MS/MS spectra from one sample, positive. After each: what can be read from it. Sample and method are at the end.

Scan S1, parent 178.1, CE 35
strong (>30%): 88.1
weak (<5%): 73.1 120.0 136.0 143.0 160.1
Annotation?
Best ion formula, uncertain: C6H12NO3S+. This scan alone may not settle the call. (p = 0.88). Elutes at 8.5 min.

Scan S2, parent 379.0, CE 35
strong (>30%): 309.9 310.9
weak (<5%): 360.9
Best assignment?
Likely inorganic or metal-containing ion. This scan alone may not settle the call. (p = 0.78). Elutes at 9.2 min.

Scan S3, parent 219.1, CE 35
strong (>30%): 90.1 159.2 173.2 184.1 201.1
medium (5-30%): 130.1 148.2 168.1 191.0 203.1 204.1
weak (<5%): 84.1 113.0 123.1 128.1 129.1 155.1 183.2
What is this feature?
Best ion formula, uncertain: C8H15N2O3S+. Another ion of the same compound would help confirm this. Elutes at 6.9 min.

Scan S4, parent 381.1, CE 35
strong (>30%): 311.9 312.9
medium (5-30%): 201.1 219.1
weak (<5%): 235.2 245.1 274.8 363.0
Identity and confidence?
Likely inorganic or metal-containing ion. (p = 0.65). Elutes at 6.7 min.

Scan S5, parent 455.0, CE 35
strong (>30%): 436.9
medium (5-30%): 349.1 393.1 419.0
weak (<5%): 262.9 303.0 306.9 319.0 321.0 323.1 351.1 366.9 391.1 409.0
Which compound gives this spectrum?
Likely inorganic or metal-containing ion. (p = 0.80). Elutes at 8.0 min.

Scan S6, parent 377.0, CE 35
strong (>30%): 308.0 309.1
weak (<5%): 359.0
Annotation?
Likely inorganic or metal-containing ion. This scan alone may not settle the call. (p = 0.78). Elutes at 9.3 min.

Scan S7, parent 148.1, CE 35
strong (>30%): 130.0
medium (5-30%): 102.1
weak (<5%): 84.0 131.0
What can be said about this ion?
Best ion formula, uncertain: C5H10NO4+. This scan alone may not settle the call. Elutes at 6.2 min.

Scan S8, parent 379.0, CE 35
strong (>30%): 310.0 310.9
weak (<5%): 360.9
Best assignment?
Likely inorganic or metal-containing ion. This scan alone may not settle the call. (p = 0.78). Elutes at 9.1 min.

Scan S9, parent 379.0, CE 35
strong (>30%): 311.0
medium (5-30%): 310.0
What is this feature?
Likely inorganic or metal-containing ion. This scan alone may not settle the call. (p = 0.78). Elutes at 9.3 min.

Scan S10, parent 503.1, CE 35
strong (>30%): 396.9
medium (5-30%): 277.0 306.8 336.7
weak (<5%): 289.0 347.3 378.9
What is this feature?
Likely inorganic or metal-containing ion. (p = 0.65). Elutes at 6.7 min.

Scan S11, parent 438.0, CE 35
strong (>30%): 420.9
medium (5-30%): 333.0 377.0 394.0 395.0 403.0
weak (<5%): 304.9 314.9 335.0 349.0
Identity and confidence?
Likely inorganic or metal-containing ion. This scan alone may not settle the call. (p = 0.77). Elutes at 7.9 min.

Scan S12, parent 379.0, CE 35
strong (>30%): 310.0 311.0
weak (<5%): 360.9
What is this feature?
Likely inorganic or metal-containing ion. This scan alone may not settle the call. (p = 0.78). Elutes at 9.3 min.

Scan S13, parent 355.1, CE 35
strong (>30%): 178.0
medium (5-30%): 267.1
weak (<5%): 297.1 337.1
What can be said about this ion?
[2M+H]+ of C6H11NO3S; a weak lead is 2-amino-3-prop-2-enylsulfinylpropanoic acid, C=CC[S+]([O-])CC(N)C(=O)O or something close to it. Another ion of the same compound would help confirm this. (p = 0.57). Elutes at 7.0 min.

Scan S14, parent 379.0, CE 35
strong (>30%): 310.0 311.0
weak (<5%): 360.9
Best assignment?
Likely inorganic or metal-containing ion. This scan alone may not settle the call. (p = 0.78). Elutes at 9.3 min.

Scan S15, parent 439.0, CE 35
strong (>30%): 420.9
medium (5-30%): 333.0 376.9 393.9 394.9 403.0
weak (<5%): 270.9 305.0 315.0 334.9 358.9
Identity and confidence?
Likely inorganic or metal-containing ion. (p = 0.80). Elutes at 7.7 min.

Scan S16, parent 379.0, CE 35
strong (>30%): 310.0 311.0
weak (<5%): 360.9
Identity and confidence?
Likely inorganic or metal-containing ion. This scan alone may not settle the call. (p = 0.78). Elutes at 9.0 min.

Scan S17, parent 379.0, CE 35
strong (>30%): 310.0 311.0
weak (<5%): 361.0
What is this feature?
Likely inorganic or metal-containing ion. This scan alone may not settle the call. (p = 0.78). Elutes at 8.9 min.

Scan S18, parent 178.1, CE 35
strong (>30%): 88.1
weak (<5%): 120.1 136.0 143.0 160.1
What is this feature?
Best ion formula, uncertain: C6H12NO3S+. This scan alone may not settle the call. Elutes at 6.9 min.

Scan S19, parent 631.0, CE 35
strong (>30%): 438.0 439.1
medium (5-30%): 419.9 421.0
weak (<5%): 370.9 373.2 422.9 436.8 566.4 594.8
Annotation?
Likely inorganic or metal-containing ion. This scan alone may not settle the call. (p = 0.78). Elutes at 7.8 min.

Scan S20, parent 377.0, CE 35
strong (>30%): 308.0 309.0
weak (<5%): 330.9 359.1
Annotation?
Likely metal adduct ion. (p = 0.54). Elutes at 9.3 min.

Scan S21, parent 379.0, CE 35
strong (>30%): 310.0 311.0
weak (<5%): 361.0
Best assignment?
Likely inorganic or metal-containing ion. This scan alone may not settle the call. (p = 0.78). Elutes at 9.2 min.

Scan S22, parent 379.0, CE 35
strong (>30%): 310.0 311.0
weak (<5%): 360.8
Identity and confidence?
Likely inorganic or metal-containing ion. This scan alone may not settle the call. (p = 0.78). Elutes at 8.8 min.

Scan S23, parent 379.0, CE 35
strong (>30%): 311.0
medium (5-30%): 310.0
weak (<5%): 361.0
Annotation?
Likely inorganic or metal-containing ion. This scan alone may not settle the call. (p = 0.78). Elutes at 9.3 min.

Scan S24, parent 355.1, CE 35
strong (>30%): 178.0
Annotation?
[2M+H]+ of C6H11NO3S; best candidate, uncertain: 2-amino-3-prop-2-enylsulfinylpropanoic acid, C=CC[S+]([O-])CC(N)C(=O)O. Another ion of the same compound would help confirm this. (p = 0.57). Elutes at 7.0 min.

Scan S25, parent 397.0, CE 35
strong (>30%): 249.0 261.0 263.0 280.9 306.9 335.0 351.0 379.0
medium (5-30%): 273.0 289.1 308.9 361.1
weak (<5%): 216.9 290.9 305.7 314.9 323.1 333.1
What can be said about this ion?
Likely inorganic or metal-containing ion. (p = 0.65). Elutes at 7.5 min.

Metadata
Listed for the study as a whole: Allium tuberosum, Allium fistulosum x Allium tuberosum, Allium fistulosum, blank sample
Mass spectrometer: LTQ-FT (Thermo Fisher Scientific)
Run details: cultivar: Nakamidori; organism: Allium fistulosum x Allium tuberosum; tissue: leaf
Study: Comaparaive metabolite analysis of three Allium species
